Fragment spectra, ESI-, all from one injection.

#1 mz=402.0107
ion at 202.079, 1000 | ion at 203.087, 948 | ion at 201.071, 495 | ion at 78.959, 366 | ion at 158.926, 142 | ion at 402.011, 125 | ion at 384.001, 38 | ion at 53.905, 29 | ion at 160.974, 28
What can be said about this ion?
Formula candidates: C16H18BrClNO4- (83% of fragment height). Eluted at 382 s. CE 40.

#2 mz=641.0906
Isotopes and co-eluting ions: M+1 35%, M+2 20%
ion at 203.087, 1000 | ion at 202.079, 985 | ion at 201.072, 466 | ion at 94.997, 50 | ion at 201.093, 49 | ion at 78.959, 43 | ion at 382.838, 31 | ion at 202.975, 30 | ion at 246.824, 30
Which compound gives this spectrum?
Formula candidates: C27H26ClO16- (79% of fragment height). Eluted at 383 s. CE 40.

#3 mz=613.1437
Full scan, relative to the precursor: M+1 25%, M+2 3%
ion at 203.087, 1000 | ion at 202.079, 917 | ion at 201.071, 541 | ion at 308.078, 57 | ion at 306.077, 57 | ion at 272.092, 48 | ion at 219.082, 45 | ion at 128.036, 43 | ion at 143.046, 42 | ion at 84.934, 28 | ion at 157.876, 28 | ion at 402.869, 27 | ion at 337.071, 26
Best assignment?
Formula candidates: C25H30N2O14P- (89% of fragment height). Eluted at 393 s. CE 40.

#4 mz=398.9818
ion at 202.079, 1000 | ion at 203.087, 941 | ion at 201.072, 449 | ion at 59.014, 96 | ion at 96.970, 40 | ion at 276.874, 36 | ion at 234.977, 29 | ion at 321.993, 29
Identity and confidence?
Likely copper adduct ion: CuC12H16O9S-. (p = 0.55) The spectrum may be mixed. Eluted at 393 s. CE 40.

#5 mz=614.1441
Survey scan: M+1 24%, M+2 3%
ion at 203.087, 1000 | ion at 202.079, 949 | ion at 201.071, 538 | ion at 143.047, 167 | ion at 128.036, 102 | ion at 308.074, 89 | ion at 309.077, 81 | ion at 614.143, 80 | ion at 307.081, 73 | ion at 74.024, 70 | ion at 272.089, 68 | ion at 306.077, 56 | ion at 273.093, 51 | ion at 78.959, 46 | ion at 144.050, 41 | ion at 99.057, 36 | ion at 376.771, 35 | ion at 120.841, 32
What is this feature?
Fragments with one fitting formula: 143.047 C5H7N2O3-, 74.024 C2H4NO2-. Eluted at 395 s. CE 40.

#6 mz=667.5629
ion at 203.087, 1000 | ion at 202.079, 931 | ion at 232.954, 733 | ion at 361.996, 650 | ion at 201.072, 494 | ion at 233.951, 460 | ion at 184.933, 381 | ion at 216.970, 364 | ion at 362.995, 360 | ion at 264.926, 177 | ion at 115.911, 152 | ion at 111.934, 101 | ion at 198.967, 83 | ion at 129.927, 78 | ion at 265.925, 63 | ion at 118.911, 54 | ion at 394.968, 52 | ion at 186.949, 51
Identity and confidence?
Likely inorganic or metal-containing ion. (p = 0.80) The spectrum may be mixed. Eluted at 395 s. CE 40.

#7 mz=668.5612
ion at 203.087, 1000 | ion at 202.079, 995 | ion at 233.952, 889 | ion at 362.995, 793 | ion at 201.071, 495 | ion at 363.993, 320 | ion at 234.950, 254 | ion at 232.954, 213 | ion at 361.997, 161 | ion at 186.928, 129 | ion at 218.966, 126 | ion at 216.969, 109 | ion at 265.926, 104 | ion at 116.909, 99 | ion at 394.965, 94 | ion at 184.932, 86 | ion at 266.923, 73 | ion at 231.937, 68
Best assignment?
Likely inorganic or metal-containing ion. (p = 0.80) The spectrum may be mixed. Eluted at 395 s. CE 40.

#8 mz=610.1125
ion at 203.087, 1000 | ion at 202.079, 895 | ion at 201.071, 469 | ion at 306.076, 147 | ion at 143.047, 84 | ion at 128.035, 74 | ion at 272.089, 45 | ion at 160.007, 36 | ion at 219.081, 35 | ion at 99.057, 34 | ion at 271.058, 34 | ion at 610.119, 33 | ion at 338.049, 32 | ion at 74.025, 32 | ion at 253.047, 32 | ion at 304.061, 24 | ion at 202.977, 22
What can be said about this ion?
Fragments with one fitting formula: 143.047 C5H7N2O3-, 128.035 C5H6NO3-. Eluted at 395 s. CE 40.

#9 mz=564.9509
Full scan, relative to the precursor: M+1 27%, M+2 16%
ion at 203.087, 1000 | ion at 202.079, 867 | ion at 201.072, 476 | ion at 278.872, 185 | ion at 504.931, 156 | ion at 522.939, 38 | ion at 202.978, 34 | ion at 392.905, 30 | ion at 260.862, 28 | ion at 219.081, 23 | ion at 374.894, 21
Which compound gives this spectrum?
Likely inorganic or metal-containing ion. (p = 0.80). Eluted at 396 s. CE 40.

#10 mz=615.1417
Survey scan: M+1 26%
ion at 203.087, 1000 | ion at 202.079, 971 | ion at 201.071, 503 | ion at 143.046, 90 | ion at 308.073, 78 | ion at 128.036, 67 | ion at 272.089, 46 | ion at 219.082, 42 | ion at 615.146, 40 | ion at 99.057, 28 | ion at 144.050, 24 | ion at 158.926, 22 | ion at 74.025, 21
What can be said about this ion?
Fragments with one fitting formula: 143.046 C5H7N2O3-, 128.036 C5H6NO3-. Eluted at 396 s. CE 40.

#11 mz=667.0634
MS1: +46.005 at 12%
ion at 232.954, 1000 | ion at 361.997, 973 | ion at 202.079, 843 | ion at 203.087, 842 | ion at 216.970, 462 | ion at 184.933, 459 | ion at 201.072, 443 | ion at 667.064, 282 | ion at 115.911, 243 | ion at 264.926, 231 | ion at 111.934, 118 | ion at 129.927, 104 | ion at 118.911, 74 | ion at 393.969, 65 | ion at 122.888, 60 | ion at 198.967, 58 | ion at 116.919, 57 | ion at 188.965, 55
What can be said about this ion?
Likely inorganic or metal-containing ion. (p = 0.80). Eluted at 397 s. CE 40.

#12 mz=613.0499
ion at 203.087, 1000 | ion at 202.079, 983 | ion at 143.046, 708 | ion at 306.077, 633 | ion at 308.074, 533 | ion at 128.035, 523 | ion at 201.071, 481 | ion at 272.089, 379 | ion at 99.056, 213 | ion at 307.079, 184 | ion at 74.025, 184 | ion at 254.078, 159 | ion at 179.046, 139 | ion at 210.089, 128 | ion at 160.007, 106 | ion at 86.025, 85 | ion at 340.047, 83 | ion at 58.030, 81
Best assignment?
Fragments with one fitting formula: 143.046 C5H7N2O3-, 128.035 C5H6NO3-, 99.056 C4H7N2O-, 86.025 C3H4NO2-, 74.025 C2H4NO2-, 58.030 C2H4NO-. The spectrum may be mixed. Eluted at 397 s. CE 40.

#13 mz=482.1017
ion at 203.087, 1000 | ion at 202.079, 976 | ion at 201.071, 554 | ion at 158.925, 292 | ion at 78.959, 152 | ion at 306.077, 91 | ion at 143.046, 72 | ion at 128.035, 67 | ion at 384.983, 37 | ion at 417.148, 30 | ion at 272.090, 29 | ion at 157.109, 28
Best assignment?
Fragments with one fitting formula: 143.046 C5H7N2O3-, 128.035 C5H6NO3-. Eluted at 398 s. CE 40.

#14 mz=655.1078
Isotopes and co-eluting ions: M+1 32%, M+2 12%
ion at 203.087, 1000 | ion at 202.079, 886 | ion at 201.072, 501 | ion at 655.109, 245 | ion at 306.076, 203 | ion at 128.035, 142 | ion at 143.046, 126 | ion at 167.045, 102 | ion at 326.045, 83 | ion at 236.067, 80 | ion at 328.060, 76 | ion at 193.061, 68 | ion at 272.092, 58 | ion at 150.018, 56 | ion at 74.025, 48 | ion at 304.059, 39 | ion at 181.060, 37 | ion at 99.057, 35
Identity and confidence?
Fragments with one fitting formula: 143.046 C5H7N2O3-, 128.035 C5H6NO3-. Eluted at 398 s. CE 40.

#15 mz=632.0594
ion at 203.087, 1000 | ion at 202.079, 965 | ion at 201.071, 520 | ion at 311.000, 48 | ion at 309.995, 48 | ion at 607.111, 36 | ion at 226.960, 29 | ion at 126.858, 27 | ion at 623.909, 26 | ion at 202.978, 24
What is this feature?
Formula candidates: C30H19NO13P- (87% of fragment height). Eluted at 398 s. CE 40.

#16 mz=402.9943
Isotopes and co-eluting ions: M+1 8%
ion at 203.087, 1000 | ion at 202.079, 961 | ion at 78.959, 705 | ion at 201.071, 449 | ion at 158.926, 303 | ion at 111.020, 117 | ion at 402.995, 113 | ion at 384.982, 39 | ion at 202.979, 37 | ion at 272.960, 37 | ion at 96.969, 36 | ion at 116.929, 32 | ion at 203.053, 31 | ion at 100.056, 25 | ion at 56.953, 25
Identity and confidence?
Composition C9H13N2O12P2-; not identified further. Much of the strong signal is not assigned to this ion. Eluted at 399 s. CE 50.

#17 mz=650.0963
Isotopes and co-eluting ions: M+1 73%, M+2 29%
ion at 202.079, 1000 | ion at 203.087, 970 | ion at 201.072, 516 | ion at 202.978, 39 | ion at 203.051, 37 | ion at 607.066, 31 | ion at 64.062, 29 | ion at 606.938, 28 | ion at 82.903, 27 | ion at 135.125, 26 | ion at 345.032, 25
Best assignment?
Likely multiply charged ion. This ion alone may not settle the call. (p = 0.90). Eluted at 400 s. CE 40.

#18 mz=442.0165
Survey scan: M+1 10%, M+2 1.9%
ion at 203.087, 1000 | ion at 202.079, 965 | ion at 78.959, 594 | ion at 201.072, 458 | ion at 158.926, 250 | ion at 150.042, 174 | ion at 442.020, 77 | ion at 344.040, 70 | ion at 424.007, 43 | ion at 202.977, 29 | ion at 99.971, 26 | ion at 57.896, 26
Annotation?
Likely copper adduct ion: CuC14H19O12-. (p = 0.54). Eluted at 400 s. CE 50.

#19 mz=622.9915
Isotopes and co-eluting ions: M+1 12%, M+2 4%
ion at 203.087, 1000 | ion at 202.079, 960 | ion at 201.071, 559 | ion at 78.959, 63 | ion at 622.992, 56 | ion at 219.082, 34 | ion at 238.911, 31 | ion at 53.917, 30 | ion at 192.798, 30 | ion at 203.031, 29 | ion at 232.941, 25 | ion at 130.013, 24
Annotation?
Formula candidates: C14H17N4O20P2- (88% of fragment height). Top candidate: [M-H]- of C14H18N4O20P2. Eluted at 403 s. CE 40.

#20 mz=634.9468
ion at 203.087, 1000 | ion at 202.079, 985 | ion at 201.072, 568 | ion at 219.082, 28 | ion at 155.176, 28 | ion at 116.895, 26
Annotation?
Not annotated. Eluted at 404 s. CE 40.

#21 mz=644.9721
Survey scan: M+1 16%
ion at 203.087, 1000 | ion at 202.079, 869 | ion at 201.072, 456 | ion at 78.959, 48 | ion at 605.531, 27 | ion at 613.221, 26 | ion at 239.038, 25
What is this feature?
Formula candidates: C17H14N2O23P- (90% of fragment height). Eluted at 405 s. CE 40.

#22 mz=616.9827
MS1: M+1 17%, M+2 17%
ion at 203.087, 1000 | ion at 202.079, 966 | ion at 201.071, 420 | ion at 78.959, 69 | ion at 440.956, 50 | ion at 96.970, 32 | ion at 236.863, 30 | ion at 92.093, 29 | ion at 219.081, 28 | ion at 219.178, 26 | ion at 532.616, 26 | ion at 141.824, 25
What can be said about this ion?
Formula candidates: C21H14O20P- (77% of fragment height). Eluted at 405 s. CE 40.

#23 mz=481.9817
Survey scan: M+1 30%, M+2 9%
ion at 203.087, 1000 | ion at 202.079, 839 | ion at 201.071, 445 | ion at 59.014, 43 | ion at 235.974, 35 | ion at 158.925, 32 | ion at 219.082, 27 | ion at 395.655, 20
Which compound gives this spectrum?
Likely copper adduct ion: CuC15H17NO11S-. (p = 0.55). Eluted at 408 s. CE 40.

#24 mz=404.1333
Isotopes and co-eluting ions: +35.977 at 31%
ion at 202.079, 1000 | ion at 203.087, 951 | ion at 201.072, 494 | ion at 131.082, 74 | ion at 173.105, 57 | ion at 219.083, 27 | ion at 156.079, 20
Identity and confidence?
Fragments with one fitting formula: 173.105 C6H13N4O2-, 131.082 C5H11N2O2-. Eluted at 408 s. CE 40.

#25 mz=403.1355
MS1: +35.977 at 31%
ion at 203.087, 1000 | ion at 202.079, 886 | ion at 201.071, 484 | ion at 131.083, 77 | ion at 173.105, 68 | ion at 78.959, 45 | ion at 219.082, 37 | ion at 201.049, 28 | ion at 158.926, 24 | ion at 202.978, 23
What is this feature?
Fragments with one fitting formula: 173.105 C6H13N4O2-, 131.083 C5H11N2O2-. Eluted at 409 s. CE 40.

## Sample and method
Acquired on: Thermo Orbitrap Exploris 120
Preparation in this study: Cells extracted with cold 80% methanol, sonicated, dried under nitrogen and reconstituted. HILIC ( Atlantis Premier BEH Z-HILIC) on Orbitrap Exploris 120, negative ESI, m/z 70-1050, MS2 HCD.
Run type: pooled QC
Sample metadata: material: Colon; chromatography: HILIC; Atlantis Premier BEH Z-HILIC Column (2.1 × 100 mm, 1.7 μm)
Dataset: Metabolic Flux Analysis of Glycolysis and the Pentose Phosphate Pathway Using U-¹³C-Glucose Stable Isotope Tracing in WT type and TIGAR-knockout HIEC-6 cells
